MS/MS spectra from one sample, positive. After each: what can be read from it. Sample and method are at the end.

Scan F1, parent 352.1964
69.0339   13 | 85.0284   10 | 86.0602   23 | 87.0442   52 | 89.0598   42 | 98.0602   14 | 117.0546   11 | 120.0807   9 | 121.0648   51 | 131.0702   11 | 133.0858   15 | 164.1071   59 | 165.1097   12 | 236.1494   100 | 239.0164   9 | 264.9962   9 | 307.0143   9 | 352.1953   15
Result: Ion formula probably C15H30NO8+. A better scan would help confirm this. (p = 0.80). RT = 1.0 min.
Peak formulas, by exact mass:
69.0339: C4H5O+
85.0284: C4H5O2+
86.0602: C4H8NO+
87.0442: C4H7O2+
89.0598: C4H9O2+
98.0602: C5H8NO+
117.0546: C5H9O3+
120.0807: C8H10N+
121.0648: C8H9O+
131.0702: C6H11O3+
164.1071: C10H14NO+
236.1494: C10H22NO5+
352.1953: precursor

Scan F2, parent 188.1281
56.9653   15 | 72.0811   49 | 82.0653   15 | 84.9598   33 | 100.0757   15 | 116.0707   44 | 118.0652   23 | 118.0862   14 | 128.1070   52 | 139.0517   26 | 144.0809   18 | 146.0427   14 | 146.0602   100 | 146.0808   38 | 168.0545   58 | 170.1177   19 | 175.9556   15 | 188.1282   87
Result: Likely formula C9H17NO3 ([M+H]+, ion C9H18NO3+). (p = 0.85). RT = 1.1 min.
Peak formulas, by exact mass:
72.0811: C4H10N+
82.0653: C5H8N+
100.0757: C5H10NO+ (loss of C4H8O2)
116.0707: C5H10NO2+ (loss of C4H8O)
118.0652: C8H8N+ (loss of CH10O3)
118.0862: C5H12NO2+ (loss of C4H6O)
128.1070: C7H14NO+ (loss of C2H4O2)
146.0808: C6H12NO3+ (loss of C3H6)
170.1177: C9H16NO2+ (loss of H2O)
188.1282: precursor

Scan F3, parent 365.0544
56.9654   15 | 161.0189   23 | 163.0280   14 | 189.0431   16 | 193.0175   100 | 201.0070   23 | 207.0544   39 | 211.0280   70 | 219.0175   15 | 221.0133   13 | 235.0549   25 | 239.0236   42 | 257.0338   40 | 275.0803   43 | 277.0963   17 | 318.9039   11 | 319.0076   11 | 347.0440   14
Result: Likely metal adduct ion. (p = 0.53). RT = 0.8 min

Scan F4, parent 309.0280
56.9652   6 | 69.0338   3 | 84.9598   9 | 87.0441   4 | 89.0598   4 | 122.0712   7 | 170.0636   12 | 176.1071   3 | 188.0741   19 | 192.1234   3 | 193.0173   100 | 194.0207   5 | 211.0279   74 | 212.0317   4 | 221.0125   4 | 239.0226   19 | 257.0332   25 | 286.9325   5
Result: Likely metal adduct ion. (p = 0.52). RT = 0.7 min

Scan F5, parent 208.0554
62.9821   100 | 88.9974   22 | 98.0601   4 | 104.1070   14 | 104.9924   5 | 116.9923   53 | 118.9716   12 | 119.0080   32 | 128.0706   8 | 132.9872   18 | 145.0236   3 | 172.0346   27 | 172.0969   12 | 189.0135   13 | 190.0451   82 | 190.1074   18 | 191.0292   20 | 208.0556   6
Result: Precursor loses NH3 to 191.0292, H2O to 190.0451, 2 H2O to 172.0346, C3H9NO2 to 116.9923. No formula scored well. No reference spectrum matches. RT = 0.3 min

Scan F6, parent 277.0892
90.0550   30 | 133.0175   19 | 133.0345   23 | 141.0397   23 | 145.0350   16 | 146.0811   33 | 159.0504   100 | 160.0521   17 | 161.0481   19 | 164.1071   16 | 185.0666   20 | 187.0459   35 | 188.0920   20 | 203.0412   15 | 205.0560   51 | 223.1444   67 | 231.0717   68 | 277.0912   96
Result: Fragments with one fitting formula: 146.0811 C6H12NO3+, 90.0550 C3H8NO2+. No formula scored well. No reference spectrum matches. RT = 0.3 min

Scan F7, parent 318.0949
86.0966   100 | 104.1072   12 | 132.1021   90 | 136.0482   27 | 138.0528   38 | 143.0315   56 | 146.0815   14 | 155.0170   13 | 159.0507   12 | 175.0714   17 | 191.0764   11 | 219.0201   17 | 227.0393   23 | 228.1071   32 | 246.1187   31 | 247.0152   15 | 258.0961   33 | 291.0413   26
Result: Likely formula C11H21NO7 ([M+K]+, ion C11H21KNO7+). This ion alone may not settle the call. (p = 0.79). RT = 0.3 min.
Peak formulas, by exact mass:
86.0966: C5H12N+
104.1072: C5H14NO+
132.1021: C6H14NO2+
146.0815: C6H12NO3+
228.1071: C7H18NO7+ (loss of C4H3K)

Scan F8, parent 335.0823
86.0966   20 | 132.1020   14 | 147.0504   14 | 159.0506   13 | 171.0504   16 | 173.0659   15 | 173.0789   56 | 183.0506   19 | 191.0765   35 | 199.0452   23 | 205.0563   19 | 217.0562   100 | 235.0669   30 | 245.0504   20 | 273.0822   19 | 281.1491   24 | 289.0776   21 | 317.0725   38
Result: Precursor loses H2O to 317.0725, CH2O2 to 289.0776, C6H8O6 to 159.0506. Fragments with one fitting formula: 132.1020 C6H14NO2+, 86.0966 C5H12N+. Often a marker: 86.0966 (leucine or isoleucine immonium); isomers are possible. Formula candidates: C10H15N4O9+, score 0.20. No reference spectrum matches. RT = 0.4 min

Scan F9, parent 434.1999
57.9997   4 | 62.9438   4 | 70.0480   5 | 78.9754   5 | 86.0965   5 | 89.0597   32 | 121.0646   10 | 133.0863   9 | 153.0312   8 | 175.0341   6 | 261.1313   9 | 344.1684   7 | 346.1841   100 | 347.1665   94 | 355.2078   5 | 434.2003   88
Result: Formula candidates: C17H33NNaO10+, score 0.68; C23H32NO5S+, score 0.31. The first would be C17H33NO10 as [M+Na]+. If C17H33NNaO10+: fragments: 347.1665 C14H28NaO8+, 346.1841 C14H29NNaO7+, 344.1684 C14H27NNaO7+, 261.1313 C10H22NaO6+, 121.0646 C8H9O+, 89.0597 C4H9O2+, 86.0965 C5H12N+. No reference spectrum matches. RT = 1.1 min

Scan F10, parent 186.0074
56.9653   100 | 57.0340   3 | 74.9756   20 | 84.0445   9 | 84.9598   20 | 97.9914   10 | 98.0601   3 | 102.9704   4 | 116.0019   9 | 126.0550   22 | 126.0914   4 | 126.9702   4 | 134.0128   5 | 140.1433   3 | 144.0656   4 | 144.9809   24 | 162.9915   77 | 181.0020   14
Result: Reads as calcium adduct ion (CaC5H8NO4+). (p = 0.67). RT = 0.6 min

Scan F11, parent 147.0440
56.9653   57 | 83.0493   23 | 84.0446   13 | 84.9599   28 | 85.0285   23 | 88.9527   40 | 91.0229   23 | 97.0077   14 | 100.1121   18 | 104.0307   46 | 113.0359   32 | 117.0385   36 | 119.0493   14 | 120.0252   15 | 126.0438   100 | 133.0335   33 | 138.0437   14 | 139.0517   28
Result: Ion formula probably C9H7O2+. The call may need more than this one scan. Some main peaks are unassigned, so the spectrum may be mixed. RT = 0.7 min

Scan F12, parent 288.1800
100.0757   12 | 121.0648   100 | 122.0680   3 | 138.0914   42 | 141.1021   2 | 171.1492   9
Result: Fragments with one fitting formula: 171.1492 C9H19N2O+, 138.0914 C8H12NO+, 100.0757 C5H10NO+. Formula candidates: C14H26NO5+, score 0.42. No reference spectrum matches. RT = 0.4 min

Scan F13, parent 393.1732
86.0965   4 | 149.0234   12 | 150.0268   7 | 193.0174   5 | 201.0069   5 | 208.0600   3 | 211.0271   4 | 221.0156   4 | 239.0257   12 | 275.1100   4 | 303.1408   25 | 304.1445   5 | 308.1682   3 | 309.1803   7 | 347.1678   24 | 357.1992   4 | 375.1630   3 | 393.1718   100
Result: Precursor loses H2O to 375.1630, CH2O2 to 347.1678. Fragments with one fitting formula: 86.0965 C5H12N+. Often a marker: 86.0965 (leucine or isoleucine immonium); isomers are possible. No formula scored well. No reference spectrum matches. RT = 1.0 min

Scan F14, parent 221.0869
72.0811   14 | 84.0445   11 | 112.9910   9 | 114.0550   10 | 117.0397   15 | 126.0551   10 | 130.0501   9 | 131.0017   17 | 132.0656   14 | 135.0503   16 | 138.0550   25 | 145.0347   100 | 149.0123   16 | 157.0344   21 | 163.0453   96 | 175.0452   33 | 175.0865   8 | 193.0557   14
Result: Precursor loses C2H4 to 193.0557, C2H6O to 175.0452. No formula scored well. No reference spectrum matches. RT = 0.3 min

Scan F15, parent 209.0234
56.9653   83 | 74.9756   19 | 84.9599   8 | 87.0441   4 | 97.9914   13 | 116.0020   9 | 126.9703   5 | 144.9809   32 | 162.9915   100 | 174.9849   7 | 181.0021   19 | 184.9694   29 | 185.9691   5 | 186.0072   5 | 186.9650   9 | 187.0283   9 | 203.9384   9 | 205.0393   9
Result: Reads as calcium adduct ion (CaC7H9N2O3+). (p = 0.68). RT = 0.8 min

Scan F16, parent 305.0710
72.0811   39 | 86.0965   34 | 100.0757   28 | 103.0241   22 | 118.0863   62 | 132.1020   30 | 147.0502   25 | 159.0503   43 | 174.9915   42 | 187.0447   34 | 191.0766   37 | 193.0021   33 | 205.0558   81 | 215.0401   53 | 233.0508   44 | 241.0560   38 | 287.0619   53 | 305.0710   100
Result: Precursor loses CH2O2 + H2O to 241.0560. Fragments with one fitting formula: 100.0757 C5H10NO+, 86.0965 C5H12N+, 72.0811 C4H10N+. Often a marker: 86.0965 (leucine or isoleucine immonium); isomers are possible. No formula scored well. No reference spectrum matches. RT = 0.4 min

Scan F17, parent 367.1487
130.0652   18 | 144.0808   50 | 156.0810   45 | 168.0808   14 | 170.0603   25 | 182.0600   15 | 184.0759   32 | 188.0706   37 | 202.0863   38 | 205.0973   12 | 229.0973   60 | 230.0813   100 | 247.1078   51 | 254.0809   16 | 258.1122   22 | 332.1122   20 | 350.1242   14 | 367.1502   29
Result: Precursor loses H2O + NH3 to 332.1122. Formula candidates: C17H23N2O7+, score 0.58. The first would be C17H22N2O7 as [M+H]+. If C17H23N2O7+: main product ions: 350.1242 C17H20NO7+, 332.1122 C17H18NO6+, 258.1122 C15H16NO3+, 254.0809 C15H12NO3+, 247.1078 C13H15N2O3+, 230.0813 C13H12NO3+, 229.0973 C13H13N2O2+, 205.0973 C11H13N2O2+, 202.0863 C12H12NO2+, 188.0706 C11H10NO2+, 184.0759 C12H10NO+, 182.0600 C12H8NO+, 170.0603 C11H8NO+, 168.0808 C12H10N+, 156.0810 C11H10N+, 144.0808 C10H10N+, 130.0652 C9H8N+. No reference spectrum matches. RT = 0.5 min

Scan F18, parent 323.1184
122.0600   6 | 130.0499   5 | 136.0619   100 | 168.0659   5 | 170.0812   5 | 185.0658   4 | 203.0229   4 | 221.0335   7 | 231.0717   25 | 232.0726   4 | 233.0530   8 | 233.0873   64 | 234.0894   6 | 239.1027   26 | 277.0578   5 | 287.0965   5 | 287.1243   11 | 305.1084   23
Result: Precursor loses H2O to 305.1084. Fragments with one fitting formula: 168.0659 C8H10NO3+, 136.0619 C5H6N5+, 122.0600 C7H8NO+. Often a marker: 136.0619 (protonated adenine); isomers are possible. No formula scored well. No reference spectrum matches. RT = 0.4 min

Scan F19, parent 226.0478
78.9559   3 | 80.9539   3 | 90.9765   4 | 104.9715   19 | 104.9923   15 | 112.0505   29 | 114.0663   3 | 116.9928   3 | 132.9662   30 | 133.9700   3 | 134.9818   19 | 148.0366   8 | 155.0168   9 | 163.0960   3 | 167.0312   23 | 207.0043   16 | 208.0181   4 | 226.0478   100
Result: Fragments with one fitting formula: 114.0663 C4H8N3O+, 112.0505 C4H6N3O+. No formula scored well. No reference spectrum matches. RT = 0.3 min

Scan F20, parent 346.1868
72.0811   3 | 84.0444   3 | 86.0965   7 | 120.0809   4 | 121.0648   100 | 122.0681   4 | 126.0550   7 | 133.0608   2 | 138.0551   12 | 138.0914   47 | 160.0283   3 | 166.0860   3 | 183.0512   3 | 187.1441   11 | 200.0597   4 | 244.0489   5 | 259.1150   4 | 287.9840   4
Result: Fragments with one fitting formula: 138.0914 C8H12NO+, 138.0551 C7H8NO2+, 126.0550 C6H8NO2+, 121.0648 C8H9O+, 86.0965 C5H12N+. Formula candidates: C16H28NO7+, score 0.26. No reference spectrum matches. RT = 0.4 min

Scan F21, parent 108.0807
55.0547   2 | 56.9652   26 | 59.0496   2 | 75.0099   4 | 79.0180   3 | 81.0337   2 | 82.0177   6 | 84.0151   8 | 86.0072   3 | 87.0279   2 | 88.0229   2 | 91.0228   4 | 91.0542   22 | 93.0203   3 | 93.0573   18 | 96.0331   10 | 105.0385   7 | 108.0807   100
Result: Ion formula probably C7H10N+. Possibly formed in the source. RT = 0.6 min

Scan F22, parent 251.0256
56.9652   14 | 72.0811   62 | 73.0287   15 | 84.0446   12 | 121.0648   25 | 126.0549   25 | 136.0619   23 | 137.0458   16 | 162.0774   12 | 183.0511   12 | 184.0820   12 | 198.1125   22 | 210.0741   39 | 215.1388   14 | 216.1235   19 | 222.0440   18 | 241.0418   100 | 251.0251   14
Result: Fragments with one fitting formula: 126.0549 C6H8NO2+. No formula scored well. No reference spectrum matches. RT = 0.4 min

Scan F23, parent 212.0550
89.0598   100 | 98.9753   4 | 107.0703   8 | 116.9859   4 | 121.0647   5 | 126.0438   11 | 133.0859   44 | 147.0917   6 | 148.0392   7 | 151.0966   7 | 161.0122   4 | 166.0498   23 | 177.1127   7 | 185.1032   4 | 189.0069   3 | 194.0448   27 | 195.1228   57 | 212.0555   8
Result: Ion formula probably C9H10NO5+. The call may need more than this one scan. RT = 0.6 min

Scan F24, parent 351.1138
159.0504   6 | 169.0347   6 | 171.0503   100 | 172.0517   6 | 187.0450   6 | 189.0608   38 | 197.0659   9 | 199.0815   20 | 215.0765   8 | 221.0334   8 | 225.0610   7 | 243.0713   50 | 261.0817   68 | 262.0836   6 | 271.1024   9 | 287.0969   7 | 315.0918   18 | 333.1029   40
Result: Precursor loses H2O to 333.1029, 2 H2O to 315.0918, C6H10O5 to 189.0608, C6H12O6 to 171.0503. No formula scored well. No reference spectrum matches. RT = 0.4 min

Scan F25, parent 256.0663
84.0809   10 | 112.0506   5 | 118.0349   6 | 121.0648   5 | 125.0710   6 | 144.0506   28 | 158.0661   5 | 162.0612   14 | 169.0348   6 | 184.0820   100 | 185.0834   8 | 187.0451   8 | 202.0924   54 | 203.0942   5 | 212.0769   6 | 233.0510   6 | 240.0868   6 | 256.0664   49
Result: No formula scored well. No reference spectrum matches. RT = 0.4 min

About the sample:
Sample origin: Homo sapiens
Instrument: Q Exactive
Study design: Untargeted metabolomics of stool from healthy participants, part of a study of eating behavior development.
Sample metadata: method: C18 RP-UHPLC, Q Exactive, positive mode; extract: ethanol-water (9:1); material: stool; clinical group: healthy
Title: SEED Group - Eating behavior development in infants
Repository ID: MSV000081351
